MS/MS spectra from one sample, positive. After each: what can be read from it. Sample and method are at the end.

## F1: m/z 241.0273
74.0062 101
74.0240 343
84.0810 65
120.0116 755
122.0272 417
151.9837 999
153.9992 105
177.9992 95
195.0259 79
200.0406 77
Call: Fragments with one fitting formula: 74.0240 C2H4NO2+. No formula scored well. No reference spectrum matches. Elutes at 0.6 min.

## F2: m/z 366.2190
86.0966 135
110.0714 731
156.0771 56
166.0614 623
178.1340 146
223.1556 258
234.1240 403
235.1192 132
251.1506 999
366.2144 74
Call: Fragments with one fitting formula: 156.0771 C6H10N3O2+, 110.0714 C5H8N3+, 86.0966 C5H12N+. Often a marker: 110.0714 (histidine immonium); isomers are possible. No formula scored well. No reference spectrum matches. Elutes at 0.9 min.

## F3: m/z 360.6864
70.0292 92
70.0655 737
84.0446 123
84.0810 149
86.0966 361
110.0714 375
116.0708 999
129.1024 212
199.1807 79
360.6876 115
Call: Fragments with one fitting formula: 129.1024 C6H13N2O+, 116.0708 C5H10NO2+, 110.0714 C5H8N3+, 86.0966 C5H12N+, 84.0810 C5H10N+, 84.0446 C4H6NO+, 70.0655 C4H8N+, 70.0292 C3H4NO+. Often a marker: 110.0714 (histidine immonium), 86.0966 (leucine or isoleucine immonium), 70.0655 (proline immonium); isomers are possible. No formula scored well. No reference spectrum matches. Elutes at 1.5 min.

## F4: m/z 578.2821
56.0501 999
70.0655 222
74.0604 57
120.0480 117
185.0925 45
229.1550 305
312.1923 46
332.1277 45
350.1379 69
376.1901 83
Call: Fragments with one fitting formula: 74.0604 C3H8NO+, 70.0655 C4H8N+, 56.0501 C3H6N+. Often a marker: 70.0655 (proline immonium); isomers are possible. No formula scored well. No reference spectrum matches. Elutes at 1.9 min.

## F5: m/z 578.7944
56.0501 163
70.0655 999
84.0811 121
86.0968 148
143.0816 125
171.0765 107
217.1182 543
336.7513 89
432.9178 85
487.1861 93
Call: Fragments with one fitting formula: 171.0765 C7H11N2O3+, 143.0816 C6H11N2O2+, 86.0968 C5H12N+, 84.0811 C5H10N+, 70.0655 C4H8N+, 56.0501 C3H6N+. Often a marker: 70.0655 (proline immonium); isomers are possible. No formula scored well. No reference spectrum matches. Elutes at 2.4 min.

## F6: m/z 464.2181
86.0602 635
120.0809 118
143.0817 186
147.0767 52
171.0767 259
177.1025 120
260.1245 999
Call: Ranked ion formulas (unconfirmed): C26H30N3O5+ 0.74. The first would be C26H29N3O5 as [M+H]+. Under C26H30N3O5+: fragment formulas: 260.1245 C10H18N3O5+, 177.1025 C10H13N2O+, 171.0767 C7H11N2O3+, 147.0767 C5H11N2O3+, 143.0817 C6H11N2O2+, 120.0809 C8H10N+, 86.0602 C4H8NO+. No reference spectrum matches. Elutes at 2.5 min.

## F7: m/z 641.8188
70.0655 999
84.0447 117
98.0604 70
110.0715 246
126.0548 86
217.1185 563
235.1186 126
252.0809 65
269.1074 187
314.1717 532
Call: Fragments with one fitting formula: 126.0548 C6H8NO2+, 110.0715 C5H8N3+, 98.0604 C5H8NO+, 84.0447 C4H6NO+, 70.0655 C4H8N+. Often a marker: 110.0715 (histidine immonium), 70.0655 (proline immonium); isomers are possible. No formula scored well. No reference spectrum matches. Elutes at 2.8 min.

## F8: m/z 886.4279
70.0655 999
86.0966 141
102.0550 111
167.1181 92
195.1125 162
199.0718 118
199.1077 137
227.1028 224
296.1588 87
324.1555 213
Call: Fragments with one fitting formula: 167.1181 C9H15N2O+, 102.0550 C4H8NO2+, 86.0966 C5H12N+, 70.0655 C4H8N+. Often a marker: 70.0655 (proline immonium); isomers are possible. No formula scored well. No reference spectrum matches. Elutes at 3.2 min.

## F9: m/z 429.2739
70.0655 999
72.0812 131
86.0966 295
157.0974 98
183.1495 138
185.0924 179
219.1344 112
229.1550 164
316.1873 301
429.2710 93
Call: Fragments with one fitting formula: 157.0974 C7H13N2O2+, 86.0966 C5H12N+, 72.0812 C4H10N+, 70.0655 C4H8N+. Often a marker: 86.0966 (leucine or isoleucine immonium), 70.0655 (proline immonium); isomers are possible. No formula scored well. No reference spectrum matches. Elutes at 4.4 min.

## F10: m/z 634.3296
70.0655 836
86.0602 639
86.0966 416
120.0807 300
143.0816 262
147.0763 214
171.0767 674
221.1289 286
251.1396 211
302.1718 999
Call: Fragments with one fitting formula: 171.0767 C7H11N2O3+, 147.0763 C5H11N2O3+, 143.0816 C6H11N2O2+, 120.0807 C8H10N+, 86.0966 C5H12N+, 86.0602 C4H8NO+, 70.0655 C4H8N+. Often a marker: 120.0807 (phenylalanine immonium), 86.0966 (leucine or isoleucine immonium), 70.0655 (proline immonium); isomers are possible. Ranked ion formulas (unconfirmed): C27H48N5O12+ 0.23. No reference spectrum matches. Elutes at 4.4 min.

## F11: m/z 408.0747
70.0655 97 C4H8N+
153.0184 688 C7H5O4+
156.9958 49 C6H5O3S+
194.0272 135 C9H8NO2S+
195.0114 114 C9H7O3S+
240.0327 999 C10H10NO4S+
Call: Likely formula C18H17NO8S ([M+H]+, ion C18H18NO8S+). (p = 0.86). Elutes at 5.6 min.
Ranked candidates for C18H17NO8S [M+H]+: NC(CSc1c(C2CC(=O)c3c(O)cc(O)cc3O2)ccc(O)c1O)C(=O)O (in silico): 0.11; something else: 0.89

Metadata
Sample origin: Bacteroides thetaiotaomicron
MS platform: Q Exactive
Preparation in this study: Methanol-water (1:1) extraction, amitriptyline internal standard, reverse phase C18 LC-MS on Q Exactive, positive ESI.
Time: 6 h
Treatment: reference chemical mix
Material: culture supernatant
Setting: anaerobic
Strain: VPI-5482
Medium: diluted BHI
Method: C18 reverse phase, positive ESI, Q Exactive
Dose: 10 uL
Extract: methanol-water (1:1)
Title: Bacteroides thetaiotaomicron
